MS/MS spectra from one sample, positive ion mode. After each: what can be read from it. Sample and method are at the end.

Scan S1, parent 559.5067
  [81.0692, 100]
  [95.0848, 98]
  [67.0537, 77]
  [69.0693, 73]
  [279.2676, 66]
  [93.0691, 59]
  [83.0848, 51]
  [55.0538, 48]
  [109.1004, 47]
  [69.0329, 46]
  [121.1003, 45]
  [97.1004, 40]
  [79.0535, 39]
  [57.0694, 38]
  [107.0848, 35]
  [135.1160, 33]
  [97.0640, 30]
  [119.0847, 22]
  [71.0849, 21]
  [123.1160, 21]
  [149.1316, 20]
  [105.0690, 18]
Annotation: Ion formula probably C37H67O3+. Estimated probability 0.54. Retention time: 14.2 min.
Assigned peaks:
  55.0538 C4H7+
  57.0694 C4H9+
  67.0537 C5H7+
  69.0329 C4H5O+
  69.0693 C5H9+
  71.0849 C5H11+
  79.0535 C6H7+
  81.0692 C6H9+
  83.0848 C6H11+
  93.0691 C7H9+
  95.0848 C7H11+
  97.0640 C6H9O+
  97.1004 C7H13+
  105.0690 C8H9+
  107.0848 C8H11+
  109.1004 C8H13+
  119.0847 C9H11+
  121.1003 C9H13+
  123.1160 C9H15+
  135.1160 C10H15+
  149.1316 C11H17+

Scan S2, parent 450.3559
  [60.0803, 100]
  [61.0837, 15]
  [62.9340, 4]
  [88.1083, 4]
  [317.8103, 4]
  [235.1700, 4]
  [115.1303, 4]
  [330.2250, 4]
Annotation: Ion formula probably C27H48NO4+. Estimated probability 0.57. Retention time: 14.4 min.
Assigned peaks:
  60.0803 C3H10N+

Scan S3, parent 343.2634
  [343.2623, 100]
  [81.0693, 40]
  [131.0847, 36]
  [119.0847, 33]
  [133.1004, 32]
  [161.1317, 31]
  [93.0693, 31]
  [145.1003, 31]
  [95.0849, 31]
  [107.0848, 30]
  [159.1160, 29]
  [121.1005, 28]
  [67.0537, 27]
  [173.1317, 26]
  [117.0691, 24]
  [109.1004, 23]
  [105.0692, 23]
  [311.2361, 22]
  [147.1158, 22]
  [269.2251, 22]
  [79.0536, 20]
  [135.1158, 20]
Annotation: Probably FA 22:6 methyl ester, C23H34O2, as [M+H]+. Estimated probability 0.74. Retention time: 14.4 min.
Assigned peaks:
  67.0537 C5H7+
  79.0536 C6H7+
  81.0693 C6H9+
  93.0693 C7H9+
  95.0849 C7H11+
  105.0692 C8H9+
  107.0848 C8H11+
  109.1004 C8H13+
  117.0691 C9H9+
  119.0847 C9H11+
  121.1005 C9H13+
  131.0847 C10H11+
  133.1004 C10H13+
  135.1158 C10H15+
  145.1003 C11H13+
  147.1158 C11H15+
  159.1160 C12H15+
  161.1317 C12H17+
  173.1317 C13H17+
  269.2251 C20H29+
  343.2623 precursor

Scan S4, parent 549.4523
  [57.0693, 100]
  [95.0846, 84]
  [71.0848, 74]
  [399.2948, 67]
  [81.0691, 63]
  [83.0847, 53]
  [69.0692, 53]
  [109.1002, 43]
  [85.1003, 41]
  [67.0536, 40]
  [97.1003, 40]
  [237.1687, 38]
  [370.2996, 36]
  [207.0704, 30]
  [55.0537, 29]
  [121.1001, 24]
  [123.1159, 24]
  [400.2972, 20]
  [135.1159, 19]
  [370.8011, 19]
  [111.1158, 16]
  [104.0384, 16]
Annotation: Low-mass fragments fit 135.1159 C10H15+, 123.1159 C9H15+, 121.1001 C9H13+, 111.1158 C8H15+, 109.1002 C8H13+, 97.1003 C7H13+, 95.0846 C7H11+, 85.1003 C6H13+, 83.0847 C6H11+, 81.0691 C6H9+, 71.0848 C5H11+, 69.0692 C5H9+, 67.0536 C5H7+, 57.0693 C4H9+, 55.0537 C4H7+. Retention time: 14.2 min.

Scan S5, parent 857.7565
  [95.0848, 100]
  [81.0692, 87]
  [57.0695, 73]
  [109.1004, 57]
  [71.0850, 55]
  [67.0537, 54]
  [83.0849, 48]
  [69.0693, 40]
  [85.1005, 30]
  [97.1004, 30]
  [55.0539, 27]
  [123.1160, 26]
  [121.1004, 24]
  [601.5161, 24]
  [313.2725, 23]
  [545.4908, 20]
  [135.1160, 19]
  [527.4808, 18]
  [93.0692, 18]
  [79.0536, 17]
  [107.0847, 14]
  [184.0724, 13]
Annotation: Ion C55H101O6+, likely [M+H]+ of C55H100O6; structure open. Estimated probability 0.82. Retention time: 14.4 min.
Assigned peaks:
  55.0539 C4H7+
  57.0695 C4H9+
  67.0537 C5H7+
  69.0693 C5H9+
  71.0850 C5H11+
  79.0536 C6H7+
  81.0692 C6H9+
  83.0849 C6H11+
  85.1005 C6H13+
  93.0692 C7H9+
  95.0848 C7H11+
  97.1004 C7H13+
  107.0847 C8H11+
  109.1004 C8H13+
  121.1004 C9H13+
  123.1160 C9H15+
  135.1160 C10H15+
  184.0724 C9H12O4+•
  313.2725 C19H37O3+
  545.4908 C36H65O3+
  601.5161 C39H69O4+

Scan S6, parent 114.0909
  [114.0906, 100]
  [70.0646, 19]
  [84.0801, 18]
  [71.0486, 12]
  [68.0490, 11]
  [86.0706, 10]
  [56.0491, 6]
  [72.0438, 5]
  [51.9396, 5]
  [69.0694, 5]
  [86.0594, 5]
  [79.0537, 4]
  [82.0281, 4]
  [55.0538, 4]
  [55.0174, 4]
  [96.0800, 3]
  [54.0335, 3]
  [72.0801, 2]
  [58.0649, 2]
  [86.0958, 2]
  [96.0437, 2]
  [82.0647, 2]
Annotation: Ion C6H12NO+, likely [M+H]+ of C6H11NO; structure open. Estimated probability 0.71. Retention time: 14.4 min.
Assigned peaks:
  54.0335 C3H4N+
  55.0174 C3H3O+
  55.0538 C4H7+
  56.0491 C3H6N+
  58.0649 C3H8N+
  68.0490 C4H6N+
  69.0694 C5H9+
  70.0646 C4H8N+
  71.0486 C4H7O+
  72.0438 C3H6NO+
  72.0801 C4H10N+
  79.0537 C6H7+
  82.0647 C5H8N+
  84.0801 C5H10N+
  86.0594 C4H8NO+
  86.0958 C5H12N+
  96.0800 C6H10N+
  114.0906 precursor
Structure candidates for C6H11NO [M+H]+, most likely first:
  Caprolactam, OC1=NCCCCC1: 0.33
  2-imino-4-methylpentanal, CC(C)CC(=N)C=O: 0.05
  2-iminohexanal, CCCCC(=N)C=O: 0.05
  other: 0.57

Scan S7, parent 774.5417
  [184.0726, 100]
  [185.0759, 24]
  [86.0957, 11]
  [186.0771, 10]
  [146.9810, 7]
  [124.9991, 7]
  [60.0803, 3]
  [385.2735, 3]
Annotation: Ion formula probably C45H77NO7P+. This scan alone may not settle the call. Estimated probability 0.82. Retention time: 14.2 min.
Assigned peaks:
  86.0957 C5H12N+
  124.9991 C2H6O4P+
  184.0726 C5H15NO4P+

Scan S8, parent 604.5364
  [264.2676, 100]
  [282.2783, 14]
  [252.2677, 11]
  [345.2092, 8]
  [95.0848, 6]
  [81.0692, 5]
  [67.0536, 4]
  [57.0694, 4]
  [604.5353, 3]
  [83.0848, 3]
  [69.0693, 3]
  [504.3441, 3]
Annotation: Ion formula probably C39H71O4+. The selected precursor is its M+1 isotope peak. Retention time: 14.2 min.

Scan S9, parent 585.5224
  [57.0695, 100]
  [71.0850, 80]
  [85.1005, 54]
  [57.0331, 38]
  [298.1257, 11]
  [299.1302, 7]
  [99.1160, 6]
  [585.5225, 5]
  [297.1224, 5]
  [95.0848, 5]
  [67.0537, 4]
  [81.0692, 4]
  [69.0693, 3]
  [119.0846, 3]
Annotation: Formula candidates: C39H69O3+, score 0.76. If right, neutral C39H68O3, [M+H]+. Assuming C39H69O3+: peaks explained: 99.1160 C7H15+, 95.0848 C7H11+, 85.1005 C6H13+, 71.0850 C5H11+, 67.0537 C5H7+, 57.0695 C4H9+, 57.0331 C3H5O+. Retention time: 14.4 min.

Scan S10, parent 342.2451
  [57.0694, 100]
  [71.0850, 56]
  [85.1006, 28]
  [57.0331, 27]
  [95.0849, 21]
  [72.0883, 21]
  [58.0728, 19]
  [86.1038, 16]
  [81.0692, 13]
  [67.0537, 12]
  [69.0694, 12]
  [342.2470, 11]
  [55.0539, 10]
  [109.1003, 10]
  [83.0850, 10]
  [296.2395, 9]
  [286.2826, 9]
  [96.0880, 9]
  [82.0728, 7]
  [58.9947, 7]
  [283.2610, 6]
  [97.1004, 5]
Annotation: Formula candidates: C19H36NO2S+, score 0.79. If right, neutral C19H35NO2S, [M+H]+. Assuming C19H36NO2S+: peaks explained: 296.2395 C18H34NS+, 283.2610 C18H35O2+, 109.1003 C8H13+, 97.1004 C7H13+, 95.0849 C7H11+, 85.1006 C6H13+, 83.0850 C6H11+, 81.0692 C6H9+, 71.0850 C5H11+, 69.0694 C5H9+, 67.0537 C5H7+, 58.9947 C2H3S+, 57.0694 C4H9+, 57.0331 C3H5O+, 55.0539 C4H7+. Retention time: 14.2 min.

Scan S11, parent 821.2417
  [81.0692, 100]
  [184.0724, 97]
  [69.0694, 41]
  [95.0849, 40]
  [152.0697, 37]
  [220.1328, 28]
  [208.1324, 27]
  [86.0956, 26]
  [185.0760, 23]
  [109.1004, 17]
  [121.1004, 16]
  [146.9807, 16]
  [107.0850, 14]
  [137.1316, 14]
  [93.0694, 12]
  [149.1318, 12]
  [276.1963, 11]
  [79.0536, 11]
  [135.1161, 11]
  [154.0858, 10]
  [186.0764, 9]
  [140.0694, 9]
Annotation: Low-mass fragments fit 152.0697 C8H10NO2+, 149.1318 C11H17+, 140.0694 C7H10NO2+, 137.1316 C10H17+, 135.1161 C10H15+, 121.1004 C9H13+, 109.1004 C8H13+, 107.0850 C8H11+, 95.0849 C7H11+, 93.0694 C7H9+, 86.0956 C5H12N+, 81.0692 C6H9+, 79.0536 C6H7+, 69.0694 C5H9+. Retention time: 14.6 min.

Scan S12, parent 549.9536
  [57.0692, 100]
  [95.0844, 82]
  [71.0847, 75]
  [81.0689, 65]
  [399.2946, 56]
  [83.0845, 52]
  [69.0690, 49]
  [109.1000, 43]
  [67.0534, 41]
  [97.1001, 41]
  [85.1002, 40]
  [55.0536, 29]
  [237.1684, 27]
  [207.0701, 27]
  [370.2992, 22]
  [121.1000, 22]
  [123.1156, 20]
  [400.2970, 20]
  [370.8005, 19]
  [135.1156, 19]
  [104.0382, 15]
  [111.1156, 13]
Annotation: Low-mass fragments fit 135.1156 C10H15+, 123.1156 C9H15+, 121.1000 C9H13+, 111.1156 C8H15+, 109.1000 C8H13+, 97.1001 C7H13+, 95.0844 C7H11+, 85.1002 C6H13+, 83.0845 C6H11+, 81.0689 C6H9+, 71.0847 C5H11+, 69.0690 C5H9+, 67.0534 C5H7+, 57.0692 C4H9+, 55.0536 C4H7+. Retention time: 14.2 min.

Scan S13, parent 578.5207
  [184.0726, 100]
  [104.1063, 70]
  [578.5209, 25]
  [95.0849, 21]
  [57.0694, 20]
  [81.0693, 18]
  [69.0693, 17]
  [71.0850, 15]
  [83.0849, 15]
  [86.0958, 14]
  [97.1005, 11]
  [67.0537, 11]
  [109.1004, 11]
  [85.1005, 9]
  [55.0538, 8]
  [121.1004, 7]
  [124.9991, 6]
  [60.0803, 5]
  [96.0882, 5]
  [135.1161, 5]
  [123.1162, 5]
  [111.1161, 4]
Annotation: Low-mass fragments fit 121.1004 C9H13+, 109.1004 C8H13+, 104.1063 C5H14NO+, 97.1005 C7H13+, 95.0849 C7H11+, 86.0958 C5H12N+, 85.1005 C6H13+, 83.0849 C6H11+, 81.0693 C6H9+, 71.0850 C5H11+, 69.0693 C5H9+, 67.0537 C5H7+, 60.0803 C3H10N+, 57.0694 C4H9+, 55.0538 C4H7+. Commonly read as 104.1063 (choline), though other structures fit. Retention time: 14.3 min.

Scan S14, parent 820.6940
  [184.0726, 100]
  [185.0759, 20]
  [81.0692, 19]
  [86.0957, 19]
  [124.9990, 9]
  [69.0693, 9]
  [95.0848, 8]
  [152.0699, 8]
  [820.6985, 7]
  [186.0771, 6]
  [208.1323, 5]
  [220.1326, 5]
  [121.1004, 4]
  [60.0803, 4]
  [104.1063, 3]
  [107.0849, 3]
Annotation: Low-mass fragments fit 152.0699 C8H10NO2+, 95.0848 C7H11+, 86.0957 C5H12N+, 81.0692 C6H9+, 69.0693 C5H9+. Retention time: 14.3 min.

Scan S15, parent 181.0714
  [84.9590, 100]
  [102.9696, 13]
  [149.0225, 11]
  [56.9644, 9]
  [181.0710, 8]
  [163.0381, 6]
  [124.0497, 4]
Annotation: Ion formula probably C7H9N4O2+. This scan alone may not settle the call. Much of the strong signal is not assigned to this ion. Retention time: 14.6 min.

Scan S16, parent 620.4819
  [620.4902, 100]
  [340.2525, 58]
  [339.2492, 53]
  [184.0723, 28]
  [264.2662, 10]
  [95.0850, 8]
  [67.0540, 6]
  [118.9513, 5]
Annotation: Ion formula probably C33H68N2O6P+. The selected precursor is its M+1 isotope peak. Retention time: 14.3 min.

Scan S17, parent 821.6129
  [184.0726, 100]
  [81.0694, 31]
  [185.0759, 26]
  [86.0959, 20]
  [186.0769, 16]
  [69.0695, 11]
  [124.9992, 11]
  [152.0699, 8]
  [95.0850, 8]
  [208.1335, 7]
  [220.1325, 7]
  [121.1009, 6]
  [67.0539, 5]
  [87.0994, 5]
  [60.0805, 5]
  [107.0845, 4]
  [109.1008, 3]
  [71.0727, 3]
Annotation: Ion formula probably C47H86N2O7P+. This ion alone may not settle the call. Estimated probability 0.56. Retention time: 14.4 min.
Assigned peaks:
  60.0805 C3H10N+
  67.0539 C5H7+
  69.0695 C5H9+
  81.0694 C6H9+
  86.0959 C5H12N+
  95.0850 C7H11+
  107.0845 C8H11+
  121.1009 C9H13+
  124.9992 C2H6O4P+
  152.0699 C8H10NO2+
  184.0726 C5H15NO4P+
  220.1325 C13H18NO2+

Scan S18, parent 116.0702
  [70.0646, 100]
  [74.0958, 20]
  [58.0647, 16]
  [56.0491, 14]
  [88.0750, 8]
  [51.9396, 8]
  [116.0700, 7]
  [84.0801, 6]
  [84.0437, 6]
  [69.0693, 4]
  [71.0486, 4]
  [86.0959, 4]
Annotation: [M+H]+ of C5H9NO2; best candidate, uncertain: Proline, O=C(O)C1CCCN1. Likely class: Carboxylic acids and derivatives. Estimated probability 0.68. Retention time: 14.6 min.
Assigned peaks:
  56.0491 C3H6N+
  58.0647 C3H8N+
  70.0646 C4H8N+
  71.0486 C4H7O+
  84.0437 C4H6NO+
  88.0750 C4H10NO+
  116.0700 precursor
Structure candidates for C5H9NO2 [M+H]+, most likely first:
  Proline, O=C(O)C1CCCN1: 0.68
  other: 0.32

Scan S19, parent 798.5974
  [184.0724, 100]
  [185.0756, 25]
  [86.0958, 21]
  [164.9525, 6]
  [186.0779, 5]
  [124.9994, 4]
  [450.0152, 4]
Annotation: Ion formula probably C45H85NO8P+. Likely class: Glycerophospholipids. Estimated probability 0.89. Retention time: 14.6 min.
Assigned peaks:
  86.0958 C5H12N+
  124.9994 C2H6O4P+
  184.0724 C5H15NO4P+

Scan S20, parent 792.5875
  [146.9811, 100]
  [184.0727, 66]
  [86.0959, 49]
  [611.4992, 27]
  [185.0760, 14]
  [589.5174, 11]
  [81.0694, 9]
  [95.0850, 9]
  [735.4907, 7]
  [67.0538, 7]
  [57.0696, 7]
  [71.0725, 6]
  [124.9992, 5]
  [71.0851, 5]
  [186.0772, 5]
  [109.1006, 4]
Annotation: Ion formula C46H83NO7P+; adduct and structure open. Likely class: Glycerophospholipids. Estimated probability 0.91. Retention time: 14.2 min.
Assigned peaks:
  57.0696 C4H9+
  67.0538 C5H7+
  71.0851 C5H11+
  81.0694 C6H9+
  86.0959 C5H12N+
  95.0850 C7H11+
  109.1006 C8H13+
  124.9992 C2H6O4P+
  184.0727 C5H15NO4P+
  589.5174 C41H67NO+•
  611.4992 C40H67O4+

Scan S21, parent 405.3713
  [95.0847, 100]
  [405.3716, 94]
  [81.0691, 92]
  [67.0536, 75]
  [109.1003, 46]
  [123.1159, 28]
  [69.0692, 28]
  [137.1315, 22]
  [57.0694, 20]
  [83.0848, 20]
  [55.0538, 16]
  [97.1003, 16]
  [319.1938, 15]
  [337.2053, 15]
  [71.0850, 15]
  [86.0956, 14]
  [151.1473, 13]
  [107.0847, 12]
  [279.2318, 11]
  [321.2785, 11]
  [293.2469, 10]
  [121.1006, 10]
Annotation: Low-mass fragments fit 151.1473 C11H19+, 137.1315 C10H17+, 123.1159 C9H15+, 121.1006 C9H13+, 109.1003 C8H13+, 107.0847 C8H11+, 97.1003 C7H13+, 95.0847 C7H11+, 86.0956 C5H12N+, 83.0848 C6H11+, 81.0691 C6H9+, 71.0850 C5H11+, 69.0692 C5H9+, 67.0536 C5H7+, 57.0694 C4H9+, 55.0538 C4H7+. Retention time: 14.3 min.

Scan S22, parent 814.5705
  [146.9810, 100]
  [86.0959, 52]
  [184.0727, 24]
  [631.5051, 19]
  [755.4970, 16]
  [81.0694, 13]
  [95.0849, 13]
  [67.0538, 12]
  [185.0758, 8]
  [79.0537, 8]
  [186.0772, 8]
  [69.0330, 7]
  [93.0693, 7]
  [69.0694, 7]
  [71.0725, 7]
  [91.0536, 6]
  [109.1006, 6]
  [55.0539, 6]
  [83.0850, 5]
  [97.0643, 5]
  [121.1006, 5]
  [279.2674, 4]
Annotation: Probably PC O-38:6, C46H82NO7P, as [M+Na]+. This ion alone may not settle the call. Estimated probability 0.73. Retention time: 14.2 min.
Assigned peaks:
  55.0539 C4H7+
  67.0538 C5H7+
  69.0330 C4H5O+
  69.0694 C5H9+
  79.0537 C6H7+
  81.0694 C6H9+
  83.0850 C6H11+
  86.0959 C5H12N+
  91.0536 C7H7+
  93.0693 C7H9+
  95.0849 C7H11+
  97.0643 C6H9O+
  109.1006 C8H13+
  121.1006 C9H13+
  146.9810 C2H5NaO4P+
  631.5051 C43H67O3+

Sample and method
Organism or sample type: Homo sapiens
Mass spectrometer: Orbitrap Fusion Lumos
Extract: cold ethanol protein precipitation
Material: plasma (NIST SRM 1950)
Method: C18 HSS T3, positive mode
Project: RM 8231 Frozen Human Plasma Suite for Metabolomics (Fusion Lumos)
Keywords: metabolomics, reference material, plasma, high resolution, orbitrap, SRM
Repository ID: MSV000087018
